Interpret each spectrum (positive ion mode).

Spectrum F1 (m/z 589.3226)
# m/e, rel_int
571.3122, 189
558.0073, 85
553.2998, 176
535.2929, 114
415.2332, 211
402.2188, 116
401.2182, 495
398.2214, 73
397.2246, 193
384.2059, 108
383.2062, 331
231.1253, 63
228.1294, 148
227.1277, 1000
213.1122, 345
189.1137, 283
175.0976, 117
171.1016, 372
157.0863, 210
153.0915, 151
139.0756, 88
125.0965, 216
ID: Ion formula probably C29H49O12+. RT = 6.2 min.
Annotated peaks: m/z 125.0965 C8H13O+; m/z 139.0756 C8H11O2+; m/z 153.0915 C9H13O2+; m/z 157.0863 C8H13O3+; m/z 171.1016 C9H15O3+; m/z 213.1122 C11H17O4+; m/z 227.1277 C12H19O4+; m/z 383.2062 C20H31O7+; m/z 401.2182 C20H33O8+; m/z 415.2332 C21H35O8+; m/z 535.2929 C29H43O9+ loss of 3 H2O; m/z 553.2998 C29H45O10+ loss of 2 H2O; m/z 571.3122 C29H47O11+ loss of H2O

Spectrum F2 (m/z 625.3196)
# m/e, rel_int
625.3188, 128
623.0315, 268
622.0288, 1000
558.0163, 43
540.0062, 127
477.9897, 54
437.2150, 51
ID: Ion formula probably C30H50NaO12+. A better scan would help confirm this. Much of the strong signal is not assigned to this ion. RT = 6.4 min

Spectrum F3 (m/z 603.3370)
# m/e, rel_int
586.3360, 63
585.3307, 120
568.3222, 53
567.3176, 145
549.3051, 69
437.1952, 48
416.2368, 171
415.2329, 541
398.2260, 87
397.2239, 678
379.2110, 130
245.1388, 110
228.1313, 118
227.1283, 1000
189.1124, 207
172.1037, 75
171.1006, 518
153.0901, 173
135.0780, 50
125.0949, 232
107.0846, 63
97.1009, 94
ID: Ion formula probably C30H51O12+. RT = 6.4 min.
Annotated peaks: m/z 97.1009 C7H13+; m/z 107.0846 C8H11+; m/z 125.0949 C8H13O+; m/z 153.0901 C9H13O2+; m/z 171.1006 C9H15O3+; m/z 189.1124 C9H17O4+; m/z 227.1283 C12H19O4+; m/z 245.1388 C12H21O5+; m/z 379.2110 C21H31O6+; m/z 397.2239 C21H33O7+; m/z 415.2329 C21H35O8+; m/z 549.3051 C30H45O9+ loss of 3 H2O; m/z 567.3176 C30H47O10+ loss of 2 H2O

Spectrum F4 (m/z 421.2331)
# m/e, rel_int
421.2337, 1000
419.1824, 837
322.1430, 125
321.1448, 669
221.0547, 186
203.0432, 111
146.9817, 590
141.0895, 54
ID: Likely formula C18H39O7P ([M+Na]+, ion C18H39NaO7P+). Class: Organic phosphoric acids and derivatives. RT = 7.4 min.
Structure candidates for C18H39O7P [M+Na]+, most likely first: Tri(butoxyethyl)phosphate, CCCCOCCOP(=O)(OCCOCCCC)OCCOCCCC: 0.16; not listed: 0.84
Annotated peaks: m/z 146.9817 C2H5NaO4P+; m/z 203.0432 C6H13NaO4P+; m/z 221.0547 C6H15NaO5P+; m/z 321.1448 C12H27NaO6P+; m/z 421.2337 C18H39NaO7P+ precursor

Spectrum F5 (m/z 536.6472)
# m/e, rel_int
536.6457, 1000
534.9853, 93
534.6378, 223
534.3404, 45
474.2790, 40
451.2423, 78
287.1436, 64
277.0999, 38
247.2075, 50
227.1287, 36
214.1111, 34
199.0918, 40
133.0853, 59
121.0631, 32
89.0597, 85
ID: Reads as inorganic or metal-containing ion. A better scan would help confirm this. RT = 7.4 min

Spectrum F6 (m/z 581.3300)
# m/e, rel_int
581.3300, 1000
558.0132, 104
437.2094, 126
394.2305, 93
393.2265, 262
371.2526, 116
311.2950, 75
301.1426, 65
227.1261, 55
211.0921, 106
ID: Ion formula probably C29H50NaO10+. RT = 7.6 min.
Annotated peaks: m/z 211.0921 C9H16NaO4+; m/z 311.2950 C20H39O2+; m/z 371.2526 C22H36NaO3+; m/z 581.3300 C29H50NaO10+ precursor

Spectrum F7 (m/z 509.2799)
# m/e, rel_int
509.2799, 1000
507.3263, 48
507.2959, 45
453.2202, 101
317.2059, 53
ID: Ion formula probably C29H43NaO4P+. This ion alone may not settle the call. RT = 8.1 min

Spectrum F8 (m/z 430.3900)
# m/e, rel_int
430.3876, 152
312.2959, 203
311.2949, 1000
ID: [M]+ of C25H52NO4; a weak lead is bis(2-hydroxyethyl)-methyl-(2-octadecanoyloxyethyl)azanium, CCCCCCCCCCCCCCCCCC(=O)OCC[N+](C)(CCO)CCO or something close to it. RT = 8.2 min.
Structure candidates, most likely first: bis(2-hydroxyethyl)-methyl-(2-octadecanoyloxyethyl)azanium, CCCCCCCCCCCCCCCCCC(=O)OCC[N+](C)(CCO)CCO as [M]+: 0.62; 2-(2-prop-2-enoxyethoxy)ethyl octadecanoate, C=CCOCCOCCOC(=O)CCCCCCCCCCCCCCCCC as [M+NH4]+: 0.04; 2-[2-[2-(methylamino)ethoxy]ethoxy]ethyl octadecanoate, CCCCCCCCCCCCCCCCCC(=O)OCCOCCOCCNC as [M+H]+: 0.03; not listed: 0.31
Annotated peaks: m/z 311.2949 C20H39O2+; m/z 430.3876 C25H52NO4+ precursor

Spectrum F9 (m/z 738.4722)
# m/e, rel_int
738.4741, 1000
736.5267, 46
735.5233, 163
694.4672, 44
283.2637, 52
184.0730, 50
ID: Ion formula probably C40H69NO9P+. RT = 8.8 min

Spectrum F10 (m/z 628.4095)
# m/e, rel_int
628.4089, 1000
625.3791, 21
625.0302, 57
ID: Ion formula probably C30H62NO10S+. A better scan would help confirm this. RT = 8.9 min

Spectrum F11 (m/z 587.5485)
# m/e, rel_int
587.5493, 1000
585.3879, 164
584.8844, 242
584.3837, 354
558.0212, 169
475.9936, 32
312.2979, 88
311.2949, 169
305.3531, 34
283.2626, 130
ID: Ion formula probably C36H72N2NaO2+. This ion alone may not settle the call. RT = 9.0 min

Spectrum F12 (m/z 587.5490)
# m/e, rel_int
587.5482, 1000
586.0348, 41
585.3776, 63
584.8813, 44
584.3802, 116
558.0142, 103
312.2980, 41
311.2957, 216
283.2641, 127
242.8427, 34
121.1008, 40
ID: Ion formula probably C36H72N2NaO2+. This ion alone may not settle the call. RT = 9.0 min

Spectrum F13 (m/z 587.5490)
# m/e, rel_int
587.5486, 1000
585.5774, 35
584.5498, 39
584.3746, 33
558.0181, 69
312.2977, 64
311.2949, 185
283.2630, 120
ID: Ion formula probably C36H72N2NaO2+. This ion alone may not settle the call. RT = 9.1 min.
Annotated peaks: m/z 283.2630 C18H35O2+; m/z 311.2949 C20H39O2+; m/z 587.5486 C36H72N2NaO2+ precursor

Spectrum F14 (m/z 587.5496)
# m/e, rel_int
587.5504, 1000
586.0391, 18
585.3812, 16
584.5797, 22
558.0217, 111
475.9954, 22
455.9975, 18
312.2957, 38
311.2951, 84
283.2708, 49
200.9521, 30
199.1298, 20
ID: The ion is C36H72N2NaO2+. This ion alone may not settle the call. RT = 9.2 min

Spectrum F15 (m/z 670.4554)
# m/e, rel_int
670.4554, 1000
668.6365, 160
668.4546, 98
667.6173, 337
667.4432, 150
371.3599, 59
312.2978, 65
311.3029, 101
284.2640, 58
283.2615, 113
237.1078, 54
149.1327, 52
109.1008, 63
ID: Low-mass fragments fit 149.1327 C11H17+, 109.1008 C8H13+. RT = 9.3 min

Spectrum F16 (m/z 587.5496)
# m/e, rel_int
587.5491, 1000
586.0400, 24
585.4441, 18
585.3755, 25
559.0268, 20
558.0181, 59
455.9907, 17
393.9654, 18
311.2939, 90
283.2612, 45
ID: The ion is C36H72N2NaO2+. This ion alone may not settle the call. RT = 9.3 min

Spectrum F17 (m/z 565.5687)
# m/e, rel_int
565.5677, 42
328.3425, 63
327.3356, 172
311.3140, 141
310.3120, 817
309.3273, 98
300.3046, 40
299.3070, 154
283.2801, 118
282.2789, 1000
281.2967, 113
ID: [M+H]+ of C36H72N2O2; probably N-[2-(hexadecanoylamino)ethyl]octadecanamide, CCCCCCCCCCCCCCCCCC(=O)NCCNC(=O)CCCCCCCCCCCCCCC or a near isomer. Class: Fatty Acyls. RT = 9.4 min.
Structure candidates for C36H72N2O2 [M+H]+, most likely first: N-[2-(hexadecanoylamino)ethyl]octadecanamide, CCCCCCCCCCCCCCCCCC(=O)NCCNC(=O)CCCCCCCCCCCCCCC: 0.73; not listed: 0.27
Annotated peaks: m/z 281.2967 C18H37N2+; m/z 282.2789 C18H36NO+; m/z 299.3070 C18H39N2O+; m/z 309.3273 C20H41N2+; m/z 310.3120 C20H40NO+; m/z 327.3356 C20H43N2O+; m/z 565.5677 C36H73N2O2+ precursor

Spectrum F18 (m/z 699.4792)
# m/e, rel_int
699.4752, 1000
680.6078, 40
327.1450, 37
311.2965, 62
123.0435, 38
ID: Ion formula probably C40H68NaO8+. A better scan would help confirm this. RT = 9.5 min

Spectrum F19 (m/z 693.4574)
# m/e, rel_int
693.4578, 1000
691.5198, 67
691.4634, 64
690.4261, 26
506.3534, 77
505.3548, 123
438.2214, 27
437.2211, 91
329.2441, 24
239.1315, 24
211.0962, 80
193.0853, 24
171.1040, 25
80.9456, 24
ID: Ion formula probably C37H66NaO10+. RT = 9.6 min.
Annotated peaks: m/z 193.0853 C11H13O3+; m/z 211.0962 C11H15O4+; m/z 329.2441 C20H34NaO2+; m/z 438.2214 C21H35NaO8+•; m/z 505.3548 C30H49O6+; m/z 693.4578 C37H66NaO10+ precursor

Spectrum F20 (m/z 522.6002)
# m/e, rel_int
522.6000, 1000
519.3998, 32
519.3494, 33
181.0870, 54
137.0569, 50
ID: Ion formula probably C36H76N+. RT = 9.7 min

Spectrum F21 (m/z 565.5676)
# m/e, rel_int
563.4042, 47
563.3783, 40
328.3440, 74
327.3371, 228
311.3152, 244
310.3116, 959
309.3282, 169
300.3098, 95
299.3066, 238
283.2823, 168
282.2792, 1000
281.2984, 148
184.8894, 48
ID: [M+H]+ of C36H72N2O2; probably N-[2-(hexadecanoylamino)ethyl]octadecanamide, CCCCCCCCCCCCCCCCCC(=O)NCCNC(=O)CCCCCCCCCCCCCCC or a near isomer. Class: Fatty Acyls. RT = 10.0 min.
Structure candidates for C36H72N2O2 [M+H]+, most likely first: N-[2-(hexadecanoylamino)ethyl]octadecanamide, CCCCCCCCCCCCCCCCCC(=O)NCCNC(=O)CCCCCCCCCCCCCCC: 0.73; not listed: 0.27
Annotated peaks: m/z 282.2792 C18H36NO+; m/z 299.3066 C18H39N2O+; m/z 309.3282 C20H41N2+; m/z 310.3116 C20H40NO+; m/z 327.3371 C20H43N2O+

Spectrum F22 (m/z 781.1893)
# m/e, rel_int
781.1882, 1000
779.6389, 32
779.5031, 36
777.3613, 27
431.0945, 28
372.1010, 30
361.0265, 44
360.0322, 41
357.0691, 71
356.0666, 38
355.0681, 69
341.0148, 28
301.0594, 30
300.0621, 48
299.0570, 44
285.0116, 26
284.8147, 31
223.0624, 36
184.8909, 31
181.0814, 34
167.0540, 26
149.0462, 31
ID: Reads as siloxane background ion. A better scan would help confirm this. RT = 10.6 min

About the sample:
Organism: Homo sapiens
Instrument: maXis
Study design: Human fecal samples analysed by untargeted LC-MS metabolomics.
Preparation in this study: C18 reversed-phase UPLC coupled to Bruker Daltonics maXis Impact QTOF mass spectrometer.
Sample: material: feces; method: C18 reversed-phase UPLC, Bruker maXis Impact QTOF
Title: ONR - Human- QTOF
Keywords: human, fecal
MassIVE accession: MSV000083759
